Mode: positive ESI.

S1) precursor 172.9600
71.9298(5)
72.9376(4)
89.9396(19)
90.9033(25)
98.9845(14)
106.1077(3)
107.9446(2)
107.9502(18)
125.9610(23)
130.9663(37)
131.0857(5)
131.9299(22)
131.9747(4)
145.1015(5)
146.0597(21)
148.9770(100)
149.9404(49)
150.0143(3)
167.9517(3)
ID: Likely inorganic or metal-containing ion. (p = 0.80). RT = 5.9 min

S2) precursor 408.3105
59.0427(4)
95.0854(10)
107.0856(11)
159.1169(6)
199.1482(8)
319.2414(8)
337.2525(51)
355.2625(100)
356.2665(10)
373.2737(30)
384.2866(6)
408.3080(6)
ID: [M+NH4]+ of C24H38O4; probably 7alpha-hydroxy-3-oxo-5beta-cholan-24-oate, CC(CCC(=O)O)C1CCC2C3C(O)CC4CC(=O)CCC4(C)C3CCC12C or a near isomer. Likely class: Steroids and steroid derivatives. (p = 0.84). RT = 5.8 min.
Annotated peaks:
  95.0854 C7H11+
  107.0856 C8H11+
  159.1169 C12H15+
  199.1482 C15H19+
  319.2414 C24H31+ loss of H11NO4
  337.2525 C24H33O+ loss of H9NO3
  355.2625 C24H35O2+ loss of 2 H2O + NH3
  373.2737 C24H37O3+ loss of H2O + NH3
  408.3080 C24H42NO4+ (precursor)
Chance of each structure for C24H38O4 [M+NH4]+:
  12alpha-hydroxy-3-oxo-5beta-cholan-24-oate, CC(CCC(=O)O)C1CCC2C3CCC4CC(=O)CCC4(C)C3CC(O)C12C 28%
  7alpha-hydroxy-3-oxo-5beta-cholan-24-oate, CC(CCC(=O)O)C1CCC2C3C(O)CC4CC(=O)CCC4(C)C3CCC12C 21%
  CC(CCC(=O)O)C1CCC2C3CC(=O)C4CC(O)CCC4(C)C3CCC12C 3%
  none of these 48%

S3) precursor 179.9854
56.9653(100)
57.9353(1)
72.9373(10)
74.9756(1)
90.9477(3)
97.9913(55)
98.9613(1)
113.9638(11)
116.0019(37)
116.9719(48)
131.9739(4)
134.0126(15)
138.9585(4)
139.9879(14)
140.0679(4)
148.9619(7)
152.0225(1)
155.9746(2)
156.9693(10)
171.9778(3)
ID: Likely inorganic or metal-containing ion. (p = 0.80). RT = 6.1 min

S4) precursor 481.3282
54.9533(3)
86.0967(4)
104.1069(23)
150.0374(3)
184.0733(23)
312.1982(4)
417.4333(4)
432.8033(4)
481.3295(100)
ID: Low-mass fragments fit 104.1069 C5H14NO+, 86.0967 C5H12N+. Commonly read as 104.1069 (choline), though other structures fit. RT = 5.9 min

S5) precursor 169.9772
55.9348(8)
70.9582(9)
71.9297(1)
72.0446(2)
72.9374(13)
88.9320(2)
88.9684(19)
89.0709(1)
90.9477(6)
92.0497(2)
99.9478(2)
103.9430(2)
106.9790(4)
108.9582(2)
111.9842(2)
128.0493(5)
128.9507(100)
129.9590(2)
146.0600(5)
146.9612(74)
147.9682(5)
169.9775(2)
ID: Likely inorganic or metal-containing ion. (p = 0.80). RT = 5.9 min

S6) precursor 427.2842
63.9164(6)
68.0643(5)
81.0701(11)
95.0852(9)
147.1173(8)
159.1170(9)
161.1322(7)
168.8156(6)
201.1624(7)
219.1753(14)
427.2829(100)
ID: Tentative composition C27H39O4+. (p = 0.86). RT = 6.0 min.
Annotated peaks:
  81.0701 C6H9+
  95.0852 C7H11+
  147.1173 C11H15+
  159.1170 C12H15+
  161.1322 C12H17+
  427.2829 C27H39O4+ (precursor)
Chance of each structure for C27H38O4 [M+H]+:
  Virenscarotin B, CC(C)=CCc1cc(C2OC3CC4(C)CC=C(C)CCC4C3(C(C)(C)O)O2)ccc1O 11%
  Virenscarotin A, CC(C)=CCc1cc(C2OC3C(O)C4(C)CC=C(C)CCC4C3(C(C)C)O2)ccc1O 5%
  none of these 84%

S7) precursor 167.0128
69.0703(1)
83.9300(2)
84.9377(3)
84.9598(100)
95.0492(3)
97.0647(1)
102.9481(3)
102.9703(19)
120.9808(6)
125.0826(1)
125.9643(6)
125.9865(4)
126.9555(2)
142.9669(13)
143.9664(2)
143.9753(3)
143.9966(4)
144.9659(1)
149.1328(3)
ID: Likely inorganic or metal-containing ion. (p = 0.80). RT = 6.2 min

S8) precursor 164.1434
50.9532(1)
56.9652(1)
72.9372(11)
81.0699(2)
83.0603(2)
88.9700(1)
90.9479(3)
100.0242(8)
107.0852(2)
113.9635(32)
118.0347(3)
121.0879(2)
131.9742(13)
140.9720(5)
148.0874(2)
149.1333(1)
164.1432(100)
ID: Likely inorganic or metal-containing ion. A better scan would help confirm this. (p = 0.78). RT = 5.9 min

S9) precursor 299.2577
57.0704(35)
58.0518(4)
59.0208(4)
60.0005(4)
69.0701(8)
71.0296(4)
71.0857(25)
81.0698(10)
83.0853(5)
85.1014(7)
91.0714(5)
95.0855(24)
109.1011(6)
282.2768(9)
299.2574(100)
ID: Probably MG 15:0, C18H36O4, as [M+H-H2O]+. (p = 0.77). RT = 6.0 min.
Annotated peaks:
  57.0704 C4H9+
  69.0701 C5H9+
  71.0857 C5H11+
  81.0698 C6H9+
  83.0853 C6H11+
  85.1014 C6H13+
  95.0855 C7H11+
  109.1011 C8H13+
  299.2574 C18H35O3+ (precursor)

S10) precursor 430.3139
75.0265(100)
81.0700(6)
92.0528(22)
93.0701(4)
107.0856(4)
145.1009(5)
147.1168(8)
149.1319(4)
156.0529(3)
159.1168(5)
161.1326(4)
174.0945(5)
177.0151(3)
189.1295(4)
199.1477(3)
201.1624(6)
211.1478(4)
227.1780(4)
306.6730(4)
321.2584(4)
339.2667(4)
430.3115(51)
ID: C27H44NOS+; most likely C27H47NO3S as [M+H-2H2O]+. No structure assigned. (p = 0.78). RT = 5.9 min.
Annotated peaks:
  75.0265 C3H7S+
  81.0700 C6H9+
  92.0528 C3H10NS+
  93.0701 C7H9+
  107.0856 C8H11+
  145.1009 C11H13+
  147.1168 C11H15+
  159.1168 C12H15+
  174.0945 C8H16NOS+
  430.3115 C27H44NOS+ (precursor)
Chance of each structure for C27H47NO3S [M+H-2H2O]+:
  CSCCNC(=O)CCC(C)C1CCC2C3C(O)CC4CC(O)CCC4(C)C3CCC12C 24%
  CSCCNC(=O)CCC(C)C1CCC2C3CC(O)C4CC(O)CCC4(C)C3CCC12C (in silico) 11%
  CSCCNC(=O)CCC(C)C1CCC2C3CCC4CC(O)CCC4(C)C3CC(O)C12C 4%
  none of these 61%

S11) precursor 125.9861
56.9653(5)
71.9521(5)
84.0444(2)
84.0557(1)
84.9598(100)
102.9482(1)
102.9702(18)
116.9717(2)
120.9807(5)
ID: Likely calcium adduct ion: CaC3H4NO2+. (p = 0.65). RT = 5.9 min

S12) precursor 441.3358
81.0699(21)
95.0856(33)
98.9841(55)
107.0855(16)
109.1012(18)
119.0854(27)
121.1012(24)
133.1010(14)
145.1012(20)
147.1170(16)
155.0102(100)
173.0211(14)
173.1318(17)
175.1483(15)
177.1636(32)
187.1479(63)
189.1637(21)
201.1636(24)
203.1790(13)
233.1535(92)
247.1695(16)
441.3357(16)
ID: Composition C29H45O3+; not identified further. A better scan would help confirm this. (p = 0.96). RT = 5.8 min.
Annotated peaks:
  81.0699 C6H9+
  95.0856 C7H11+
  107.0855 C8H11+
  109.1012 C8H13+
  119.0854 C9H11+
  121.1012 C9H13+
  133.1010 C10H13+
  145.1012 C11H13+
  147.1170 C11H15+
  173.1318 C13H17+
  175.1483 C13H19+
  177.1636 C13H21+
  187.1479 C14H19+
  189.1637 C14H21+
  201.1636 C15H21+
  203.1790 C15H23+
  233.1535 C15H21O2+
  247.1695 C16H23O2+
  441.3357 C29H45O3+ (precursor)

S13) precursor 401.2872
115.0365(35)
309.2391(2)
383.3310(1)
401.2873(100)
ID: C20H42NaO6+; most likely C20H42O6 as [M+Na]+. No structure assigned. (p = 0.85). RT = 6.0 min.
Annotated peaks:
  115.0365 C3H8NaO3+
  309.2391 C17H34NaO3+ loss of C3H8O3
  401.2873 C20H42NaO6+ (precursor)

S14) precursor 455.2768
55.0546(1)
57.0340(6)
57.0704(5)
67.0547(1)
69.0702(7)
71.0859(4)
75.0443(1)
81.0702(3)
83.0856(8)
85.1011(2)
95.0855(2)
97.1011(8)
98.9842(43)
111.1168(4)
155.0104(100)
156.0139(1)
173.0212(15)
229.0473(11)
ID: Tentatively the lipid LPG O-15:1 (C21H43O8P, [M+H]+). (p = 0.51). RT = 6.2 min.
Annotated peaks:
  57.0340 C3H5O+
  57.0704 C4H9+
  69.0702 C5H9+
  83.0856 C6H11+
  97.1011 C7H13+
  98.9842 H4O4P+
  111.1168 C8H15+
  155.0104 C3H8O5P+
  173.0212 C3H10O6P+
  229.0473 C6H14O7P+

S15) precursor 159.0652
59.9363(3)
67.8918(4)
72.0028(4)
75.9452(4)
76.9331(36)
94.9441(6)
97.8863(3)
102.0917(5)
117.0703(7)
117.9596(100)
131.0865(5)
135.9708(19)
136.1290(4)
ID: Likely inorganic or metal-containing ion. (p = 0.80). RT = 6.1 min

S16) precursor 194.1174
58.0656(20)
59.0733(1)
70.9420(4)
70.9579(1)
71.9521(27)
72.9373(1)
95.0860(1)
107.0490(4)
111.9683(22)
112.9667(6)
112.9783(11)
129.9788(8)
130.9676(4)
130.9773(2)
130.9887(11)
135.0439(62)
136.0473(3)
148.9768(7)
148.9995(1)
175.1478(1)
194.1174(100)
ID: C11H16NO2+; most likely C11H16NO2 as [M]+. No structure assigned. RT = 5.9 min

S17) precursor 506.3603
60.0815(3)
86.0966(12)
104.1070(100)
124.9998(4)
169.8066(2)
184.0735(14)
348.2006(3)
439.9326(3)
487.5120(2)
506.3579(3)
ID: Probably LPC O-18:2, C26H52NO6P, as [M+H]+. (p = 0.78). RT = 6.2 min.
Annotated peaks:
  86.0966 C5H12N+
  104.1070 C5H14NO+
  184.0735 C5H15NO4P+
  506.3579 C26H53NO6P+ (precursor)

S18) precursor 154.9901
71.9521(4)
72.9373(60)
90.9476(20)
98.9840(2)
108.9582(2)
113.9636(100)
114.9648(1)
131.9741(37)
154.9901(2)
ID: Likely inorganic or metal-containing ion. (p = 0.80). RT = 5.9 min

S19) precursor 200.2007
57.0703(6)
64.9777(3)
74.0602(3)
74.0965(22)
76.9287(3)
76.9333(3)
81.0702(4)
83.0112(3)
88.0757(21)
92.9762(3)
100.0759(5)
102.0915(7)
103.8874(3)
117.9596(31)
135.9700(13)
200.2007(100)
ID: C12H26NO+; most likely C12H25NO as [M+H]+. No structure assigned. Likely class: Fatty Acyls. (p = 0.98). RT = 6.0 min.
Annotated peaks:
  57.0703 C4H9+
  74.0602 C3H8NO+
  74.0965 C4H12N+
  81.0702 C6H9+
  88.0757 C4H10NO+
  100.0759 C5H10NO+
  102.0915 C5H12NO+ loss of C7H14
  200.2007 C12H26NO+ (precursor)
Chance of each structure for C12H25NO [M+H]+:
  N,N-diethyloctanamide, CCCCCCCC(=O)N(CC)CC 9%
  Dodecanamide, CCCCCCCCCCCC(N)=O 7%
  none of these 84%

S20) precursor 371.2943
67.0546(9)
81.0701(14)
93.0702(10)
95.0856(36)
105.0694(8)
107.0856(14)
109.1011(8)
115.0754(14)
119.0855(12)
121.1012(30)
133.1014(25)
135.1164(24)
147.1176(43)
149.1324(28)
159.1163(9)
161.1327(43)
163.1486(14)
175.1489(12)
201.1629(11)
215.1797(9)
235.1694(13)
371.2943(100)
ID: [M+H-2H2O]+ of C25H42O4; probably Methyl Deoxycholate, COC(=O)CCC(C)C1CCC2C3CCC4CC(O)CCC4(C)C3CC(O)C12C or a near isomer. Likely class: Steroids and steroid derivatives. (p = 0.81). RT = 6.1 min.
Annotated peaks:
  67.0546 C5H7+
  81.0701 C6H9+
  93.0702 C7H9+
  95.0856 C7H11+
  105.0694 C8H9+
  107.0856 C8H11+
  109.1011 C8H13+
  115.0754 C6H11O2+
  119.0855 C9H11+
  121.1012 C9H13+
  133.1014 C10H13+
  135.1164 C10H15+
  147.1176 C11H15+
  149.1324 C11H17+
  159.1163 C12H15+
  161.1327 C12H17+
  163.1486 C12H19+
  175.1489 C13H19+
  201.1629 C15H21+
  215.1797 C16H23+
  235.1694 C15H23O2+
  371.2943 C25H39O2+ (precursor)
Chance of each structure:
  Methyl Deoxycholate, COC(=O)CCC(C)C1CCC2C3CCC4CC(O)CCC4(C)C3CC(O)C12C as [M+H-2H2O]+ 28%
  COC(=O)CCC(C)C1CCC2C3C(O)CC4CC(O)CCC4(C)C3CCC12C as [M+H-2H2O]+ 6%
  COC(=O)CCC(C)C1CCC2C3CCC4C=CCCC4(C)C3CC(O)C12C as [M+H-H2O]+ 5%
  COC(=O)CCC(C)C1CCC2C3CCC4CC(O)CCC4(C)C3C(O)CC12C as [M+H-2H2O]+ 5%
  CC(CCC(=O)O)C1(C)CCC2C3C(O)CC4CC(O)CCC4(C)C3CCC21C as [M+H-2H2O]+ 3%
  none of these 53%

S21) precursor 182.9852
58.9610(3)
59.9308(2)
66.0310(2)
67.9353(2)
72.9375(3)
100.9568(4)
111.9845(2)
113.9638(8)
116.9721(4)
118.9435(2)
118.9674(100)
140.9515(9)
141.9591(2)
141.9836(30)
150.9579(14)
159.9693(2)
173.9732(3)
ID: Likely inorganic or metal-containing ion. (p = 0.80). RT = 6.2 min

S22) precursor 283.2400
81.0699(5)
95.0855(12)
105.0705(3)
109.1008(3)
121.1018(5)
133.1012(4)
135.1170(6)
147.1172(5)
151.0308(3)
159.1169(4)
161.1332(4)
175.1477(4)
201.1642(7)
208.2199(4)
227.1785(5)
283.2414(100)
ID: Neutral losses: C4H8 to 227.1785. Low-mass fragments fit 147.1172 C11H15+, 135.1170 C10H15+, 133.1012 C10H13+, 109.1008 C8H13+, 95.0855 C7H11+, 81.0699 C6H9+. RT = 6.2 min

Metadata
Source: Rattus
Instrument: Q Exactive
Preparation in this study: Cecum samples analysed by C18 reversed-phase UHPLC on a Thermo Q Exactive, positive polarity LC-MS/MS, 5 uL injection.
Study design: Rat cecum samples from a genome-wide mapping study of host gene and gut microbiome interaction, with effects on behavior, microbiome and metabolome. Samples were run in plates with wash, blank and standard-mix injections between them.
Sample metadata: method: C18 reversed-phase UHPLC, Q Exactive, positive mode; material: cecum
Data set: SEED - Rat Cecum
Accession: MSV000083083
